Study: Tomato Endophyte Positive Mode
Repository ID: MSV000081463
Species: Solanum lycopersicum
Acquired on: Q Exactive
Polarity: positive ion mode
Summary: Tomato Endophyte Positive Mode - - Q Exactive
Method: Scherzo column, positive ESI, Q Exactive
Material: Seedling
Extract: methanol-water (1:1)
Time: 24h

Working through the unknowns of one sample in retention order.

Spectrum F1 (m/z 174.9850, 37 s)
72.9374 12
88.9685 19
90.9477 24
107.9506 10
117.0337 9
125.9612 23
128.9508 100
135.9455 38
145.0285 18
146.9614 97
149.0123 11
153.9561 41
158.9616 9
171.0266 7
Likely inorganic or metal-containing ion.

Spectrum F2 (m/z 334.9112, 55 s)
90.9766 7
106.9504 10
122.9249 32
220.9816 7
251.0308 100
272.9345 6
Likely inorganic or metal-containing ion.

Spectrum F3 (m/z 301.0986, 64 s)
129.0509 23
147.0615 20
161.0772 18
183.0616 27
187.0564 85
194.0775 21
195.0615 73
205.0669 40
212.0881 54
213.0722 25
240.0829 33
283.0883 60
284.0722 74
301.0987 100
Mass differences fit NH3 to 284.0722, H2O to 283.0883. Candidate ion formulas, none certain: C16H14FN2O3+ (63% of fragment height). The first would be C16H13FN2O3 as [M+H]+. Assuming C16H14FN2O3+: peaks explained: 284.0722 C16H11FNO3+, 283.0883 C16H12FN2O2+, 240.0829 C15H11FNO+, 212.0881 C14H11FN+, 205.0669 C12H10FO2+, 195.0615 C14H8F+, 187.0564 C12H8FO+, 183.0616 C13H8F+, 147.0615 C10H8F+. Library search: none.

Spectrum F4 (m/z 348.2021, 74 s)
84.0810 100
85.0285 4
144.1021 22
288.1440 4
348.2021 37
Best ion formula, uncertain: C16H30NO7+. The call may need more than this one scan.
Peaks:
- 85.0285: C4H5O2+
- 288.1440: C13H22NO6+ (loss of C3H8O)
- 348.2021: precursor

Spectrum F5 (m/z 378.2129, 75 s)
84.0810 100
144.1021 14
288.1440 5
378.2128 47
Low-mass fragments fit 144.1021 C7H14NO2+, 84.0810 C5H10N+. Candidate ion formulas, none certain: C17H32NO8+ (100% of fragment height). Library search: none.

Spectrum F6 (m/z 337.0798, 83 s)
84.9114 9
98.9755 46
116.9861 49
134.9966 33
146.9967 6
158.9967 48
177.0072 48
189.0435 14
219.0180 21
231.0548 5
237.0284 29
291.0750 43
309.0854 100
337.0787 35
Likely metal adduct ion.

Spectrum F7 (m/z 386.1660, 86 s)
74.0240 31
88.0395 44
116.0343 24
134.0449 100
Low-mass fragments fit 116.0343 C4H6NO3+, 88.0395 C3H6NO2+, 74.0240 C2H4NO2+. Formula: undetermined. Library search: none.

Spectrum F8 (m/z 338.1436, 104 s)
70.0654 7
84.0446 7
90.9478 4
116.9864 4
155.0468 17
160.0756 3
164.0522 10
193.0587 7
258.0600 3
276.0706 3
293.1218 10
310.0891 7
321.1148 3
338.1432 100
Mass differences fit CH3NO to 293.1218. Low-mass fragments fit 84.0446 C4H6NO+, 70.0654 C4H8N+. Formula: undetermined. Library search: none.

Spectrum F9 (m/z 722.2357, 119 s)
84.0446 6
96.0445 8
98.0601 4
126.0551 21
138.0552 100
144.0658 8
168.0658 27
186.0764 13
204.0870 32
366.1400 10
Tentatively CC(=O)NC1C(O)OC(CO)C(O)C1OC1OC(C(=O)O)C(OC2OC(CO)C(OC3OC(CO)C(O)C(O)C3O)C(O)C2O)C(O)C1O or a related isomer (C26H43NO22, [M+H]+). Likely class: Organooxygen compounds.
Peaks:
- 84.0446: C4H6NO+
- 96.0445: C5H6NO+
- 98.0601: C5H8NO+
- 126.0551: C6H8NO2+
- 138.0552: C7H8NO2+
- 144.0658: C6H10NO3+
- 168.0658: C8H10NO3+
- 186.0764: C8H12NO4+
- 204.0870: C8H14NO5+
- 366.1400: C14H24NO10+

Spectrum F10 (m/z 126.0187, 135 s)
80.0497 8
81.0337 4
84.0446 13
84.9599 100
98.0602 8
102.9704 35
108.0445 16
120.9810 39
Formula: undetermined. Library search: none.

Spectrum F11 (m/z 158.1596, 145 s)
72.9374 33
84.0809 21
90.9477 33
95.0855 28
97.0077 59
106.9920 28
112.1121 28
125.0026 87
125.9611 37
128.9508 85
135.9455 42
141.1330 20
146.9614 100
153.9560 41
Mass differences fit NH3 to 141.1330. Formula: undetermined. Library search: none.

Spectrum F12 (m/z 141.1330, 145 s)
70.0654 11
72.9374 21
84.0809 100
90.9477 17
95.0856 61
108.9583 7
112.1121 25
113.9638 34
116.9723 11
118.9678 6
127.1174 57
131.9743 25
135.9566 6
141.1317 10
Formula: undetermined. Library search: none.

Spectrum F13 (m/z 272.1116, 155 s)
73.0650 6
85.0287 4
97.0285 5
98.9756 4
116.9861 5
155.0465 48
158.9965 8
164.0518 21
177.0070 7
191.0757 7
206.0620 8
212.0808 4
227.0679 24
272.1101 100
Low-mass fragments fit 97.0285 C5H5O2+, 85.0287 C4H5O2+, 73.0650 C4H9O+. Formula: undetermined. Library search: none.

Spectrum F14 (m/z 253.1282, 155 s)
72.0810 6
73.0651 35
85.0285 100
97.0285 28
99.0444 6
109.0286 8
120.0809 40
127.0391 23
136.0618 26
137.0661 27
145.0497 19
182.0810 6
Mass differences fit C6H12O6 to 73.0651. Low-mass fragments fit 120.0809 C8H10N+, 73.0651 C4H9O+, 72.0810 C4H10N+. Formula: undetermined. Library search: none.

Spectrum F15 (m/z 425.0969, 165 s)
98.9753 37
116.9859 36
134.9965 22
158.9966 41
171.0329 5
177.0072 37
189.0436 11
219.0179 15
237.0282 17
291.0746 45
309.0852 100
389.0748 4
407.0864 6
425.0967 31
Likely metal adduct ion.

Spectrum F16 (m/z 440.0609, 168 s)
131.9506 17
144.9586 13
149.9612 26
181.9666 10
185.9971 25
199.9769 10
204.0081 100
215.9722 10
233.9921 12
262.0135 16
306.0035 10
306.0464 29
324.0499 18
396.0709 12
Mass differences fit CO2 to 396.0709. Candidate ion formulas, none certain: C13H18N3O12S+ (96% of fragment height). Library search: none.

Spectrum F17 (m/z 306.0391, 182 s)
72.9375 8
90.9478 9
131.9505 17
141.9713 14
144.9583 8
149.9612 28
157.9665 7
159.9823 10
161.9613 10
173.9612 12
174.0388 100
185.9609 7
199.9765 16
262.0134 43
Likely inorganic or metal-containing ion.

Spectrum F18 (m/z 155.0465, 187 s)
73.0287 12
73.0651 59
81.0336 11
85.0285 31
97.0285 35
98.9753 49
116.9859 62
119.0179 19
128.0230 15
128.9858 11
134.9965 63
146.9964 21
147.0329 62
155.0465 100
Low-mass fragments fit 97.0285 C5H5O2+, 85.0285 C4H5O2+, 81.0336 C5H5O+, 73.0651 C4H9O+, 73.0287 C3H5O2+. Formula: undetermined. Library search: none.

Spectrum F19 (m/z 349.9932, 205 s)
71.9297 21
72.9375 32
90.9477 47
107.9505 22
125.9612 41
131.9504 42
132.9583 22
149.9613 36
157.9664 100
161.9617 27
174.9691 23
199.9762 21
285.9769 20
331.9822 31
Likely inorganic or metal-containing ion.

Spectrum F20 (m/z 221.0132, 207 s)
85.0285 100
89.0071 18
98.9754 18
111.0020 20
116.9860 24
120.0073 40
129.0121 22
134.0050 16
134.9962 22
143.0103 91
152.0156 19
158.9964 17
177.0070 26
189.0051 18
Low-mass fragments fit 85.0285 C4H5O2+. Formula: undetermined. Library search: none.

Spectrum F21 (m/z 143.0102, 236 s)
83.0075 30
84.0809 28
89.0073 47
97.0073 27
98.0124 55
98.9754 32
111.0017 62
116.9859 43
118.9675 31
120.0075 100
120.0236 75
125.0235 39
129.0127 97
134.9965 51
Formula: undetermined. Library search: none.

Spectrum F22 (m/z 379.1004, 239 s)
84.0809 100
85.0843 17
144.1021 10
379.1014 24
Low-mass fragments fit 144.1021 C7H14NO2+, 84.0809 C5H10N+. Formula: undetermined. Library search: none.

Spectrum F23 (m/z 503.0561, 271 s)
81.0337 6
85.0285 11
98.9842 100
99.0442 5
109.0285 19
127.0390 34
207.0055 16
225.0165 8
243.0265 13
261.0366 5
Tentatively O=P(O)(O)OCC1OC(OC2C(COP(=O)(O)O)OC(O)C(O)C2O)C(O)C(O)C1O or a related isomer (C12H24O17P2, [M+H]+). Likely class: Organooxygen compounds.
Candidates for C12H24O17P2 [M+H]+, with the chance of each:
- O=P(O)(O)OCC1OC(OC2C(COP(=O)(O)O)OC(O)C(O)C2O)C(O)C(O)C1O (0.18)
- O=P(O)(O)OCC1OC(OC2OC(COP(=O)(O)O)C(O)C(O)C2O)C(O)C(O)C1O (0.10)
- O=P(O)(O)OCC1OC(OP(=O)(O)OCC2OC(O)C(O)C(O)C2O)C(O)C(O)C1O (0.09)
- O=C(COP(=O)(O)OCC(=O)C(O)C(O)C(O)COP(=O)(O)O)C(O)C(O)C(O)CO (0.09)
- O=P(O)(O)OC1C(O)C(O)C(O)C(O)C1OC1C(O)C(O)C(O)C(O)C1OP(=O)(O)O (0.05)
- something else (0.49)
Peaks:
- 81.0337: C5H5O+
- 85.0285: C4H5O2+
- 98.9842: H4O4P+
- 99.0442: C5H7O2+
- 109.0285: C6H5O2+
- 127.0390: C6H7O3+
- 207.0055: C6H8O6P+
- 225.0165: C6H10O7P+
- 243.0265: C6H12O8P+
- 261.0366: C6H14O9P+

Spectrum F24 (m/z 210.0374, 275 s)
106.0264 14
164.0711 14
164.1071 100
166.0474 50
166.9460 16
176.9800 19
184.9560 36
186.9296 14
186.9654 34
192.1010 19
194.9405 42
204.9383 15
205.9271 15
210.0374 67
C7H9NNaO5+; most likely C7H9NO5 as [M+Na]+. No structure assigned. Some main peaks are unassigned, so the spectrum may be mixed.

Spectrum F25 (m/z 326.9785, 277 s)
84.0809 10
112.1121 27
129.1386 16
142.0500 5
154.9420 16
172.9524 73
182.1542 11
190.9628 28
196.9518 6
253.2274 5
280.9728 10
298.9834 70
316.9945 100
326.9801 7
Likely inorganic or metal-containing ion.

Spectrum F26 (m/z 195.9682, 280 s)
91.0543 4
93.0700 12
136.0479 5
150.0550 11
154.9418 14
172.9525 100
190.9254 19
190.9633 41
Likely inorganic or metal-containing ion. This scan alone may not settle the call.

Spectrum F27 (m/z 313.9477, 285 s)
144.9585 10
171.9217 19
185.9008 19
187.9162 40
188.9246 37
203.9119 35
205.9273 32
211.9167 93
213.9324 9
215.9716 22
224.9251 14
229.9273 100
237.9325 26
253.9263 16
Likely inorganic or metal-containing ion.

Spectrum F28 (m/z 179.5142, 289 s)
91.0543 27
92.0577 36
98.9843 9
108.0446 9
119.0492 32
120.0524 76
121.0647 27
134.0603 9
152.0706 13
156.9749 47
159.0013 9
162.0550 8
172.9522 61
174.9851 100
Formula: undetermined. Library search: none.

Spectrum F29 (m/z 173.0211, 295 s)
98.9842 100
[M+H]+ of C3H9O6P; best candidate, uncertain: Glycerol 3-phosphate, O=P(O)(O)OCC(O)CO.
Candidates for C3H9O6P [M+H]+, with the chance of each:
- Glycerol 3-phosphate, O=P(O)(O)OCC(O)CO (0.52)
- Glycerol 2-phosphate, O=P(O)(O)OC(CO)CO (0.13)
- something else (0.35)
Peaks:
- 98.9842: H4O4P+ (loss of C3H6O2)
